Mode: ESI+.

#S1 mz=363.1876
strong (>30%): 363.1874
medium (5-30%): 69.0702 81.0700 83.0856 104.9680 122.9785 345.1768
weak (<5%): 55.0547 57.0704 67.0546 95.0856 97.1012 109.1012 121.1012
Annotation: Neutral losses: H2O to 345.1768. Small ions: 121.1012 C9H13+, 109.1012 C8H13+, 97.1012 C7H13+, 95.0856 C7H11+, 83.0856 C6H11+, 81.0700 C6H9+, 69.0702 C5H9+, 67.0546 C5H7+, 57.0704 C4H9+, 55.0547 C4H7+. Formula: undetermined. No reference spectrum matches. Retention time: 4.8 min.

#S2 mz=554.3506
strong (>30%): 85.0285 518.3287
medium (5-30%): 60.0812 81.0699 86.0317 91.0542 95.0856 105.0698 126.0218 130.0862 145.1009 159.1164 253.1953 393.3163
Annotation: Neutral losses: 2 H2O to 518.3287. Ranked ion formulas (unconfirmed): C30H52NO6S+ 0.79. Top candidate: [M+H]+ of C30H51NO6S. Under C30H52NO6S+: peaks explained: 518.3287 C30H48NO4S+, 393.3163 C28H41O+, 253.1953 C19H25+, 159.1164 C12H15+, 145.1009 C11H13+, 130.0862 C6H12NO2+, 126.0218 C2H8NO3S+, 105.0698 C8H9+, 95.0856 C7H11+, 91.0542 C7H7+, 85.0285 C4H5O2+, 81.0699 C6H9+, 60.0812 C3H10N+. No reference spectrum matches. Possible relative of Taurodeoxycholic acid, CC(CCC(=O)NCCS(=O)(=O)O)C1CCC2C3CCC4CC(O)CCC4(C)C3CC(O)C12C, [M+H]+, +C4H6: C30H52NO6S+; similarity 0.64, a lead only. Retention time: 4.8 min.

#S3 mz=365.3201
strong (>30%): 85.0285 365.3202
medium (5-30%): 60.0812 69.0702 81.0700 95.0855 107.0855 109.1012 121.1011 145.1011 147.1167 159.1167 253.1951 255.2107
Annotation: The ion is C27H41+. This ion alone may not settle the call. Retention time: 5.1 min.
Fragment ions: 69.0702 C5H9+; 81.0700 C6H9+; 95.0855 C7H11+; 107.0855 C8H11+; 109.1012 C8H13+; 121.1011 C9H13+; 145.1011 C11H13+; 147.1167 C11H15+; 159.1167 C12H15+; 253.1951 C19H25+ loss of C8H16; 255.2107 C19H27+ loss of C8H14; 365.3202 precursor

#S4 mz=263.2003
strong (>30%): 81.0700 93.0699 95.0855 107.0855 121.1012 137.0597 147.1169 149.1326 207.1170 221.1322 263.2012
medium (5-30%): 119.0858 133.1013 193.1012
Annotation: Small ions: 149.1326 C11H17+, 147.1169 C11H15+, 137.0597 C8H9O2+, 133.1013 C10H13+, 121.1012 C9H13+, 119.0858 C9H11+, 107.0855 C8H11+, 95.0855 C7H11+, 93.0699 C7H9+, 81.0700 C6H9+. Formula: undetermined. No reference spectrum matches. Retention time: 4.9 min.

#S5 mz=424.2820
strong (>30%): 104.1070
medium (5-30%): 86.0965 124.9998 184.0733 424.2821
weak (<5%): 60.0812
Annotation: Tentatively the lipid LPC O-12:1 (C20H42NO6P, [M+H]+). Retention time: 5.0 min.
Fragment ions: 60.0812 C3H10N+; 86.0965 C5H12N+; 104.1070 C5H14NO+; 124.9998 C2H6O4P+; 184.0733 C5H15NO4P+; 424.2821 precursor

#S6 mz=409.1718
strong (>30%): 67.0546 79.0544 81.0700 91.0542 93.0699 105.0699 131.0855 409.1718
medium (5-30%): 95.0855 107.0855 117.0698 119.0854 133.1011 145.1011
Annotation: Small ions: 145.1011 C11H13+, 133.1011 C10H13+, 131.0855 C10H11+, 119.0854 C9H11+, 117.0698 C9H9+, 107.0855 C8H11+, 105.0699 C8H9+, 95.0855 C7H11+, 93.0699 C7H9+, 91.0542 C7H7+, 81.0700 C6H9+, 79.0544 C6H7+, 67.0546 C5H7+. Possible markers: 91.0542 (benzyl or tropylium). Ranked ion formulas (unconfirmed): C17H29O11+ 0.18. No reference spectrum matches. Retention time: 4.9 min.

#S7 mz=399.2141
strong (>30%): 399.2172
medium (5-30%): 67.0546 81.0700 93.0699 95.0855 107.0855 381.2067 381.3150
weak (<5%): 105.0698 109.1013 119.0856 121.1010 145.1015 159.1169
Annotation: Small ions: 159.1169 C12H15+, 145.1015 C11H13+, 121.1010 C9H13+, 119.0856 C9H11+, 109.1013 C8H13+, 107.0855 C8H11+, 105.0698 C8H9+, 95.0855 C7H11+, 93.0699 C7H9+, 81.0700 C6H9+, 67.0546 C5H7+. Formula: undetermined. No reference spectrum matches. Retention time: 4.9 min.

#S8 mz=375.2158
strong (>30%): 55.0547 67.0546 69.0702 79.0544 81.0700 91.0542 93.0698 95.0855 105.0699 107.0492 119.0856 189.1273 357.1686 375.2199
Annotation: Best ion formula, uncertain: C20H32NaO5+. This scan alone may not settle the call. Retention time: 4.8 min.
Fragment ions: 55.0547 C4H7+; 67.0546 C5H7+; 69.0702 C5H9+; 79.0544 C6H7+; 81.0700 C6H9+; 91.0542 C7H7+; 93.0698 C7H9+; 95.0855 C7H11+; 105.0699 C8H9+; 107.0492 C7H7O+; 119.0856 C9H11+; 189.1273 C13H17O+ loss of C7H15NaO4

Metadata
Source given for the study: environmental samples
Instrument: Q Exactive
Sample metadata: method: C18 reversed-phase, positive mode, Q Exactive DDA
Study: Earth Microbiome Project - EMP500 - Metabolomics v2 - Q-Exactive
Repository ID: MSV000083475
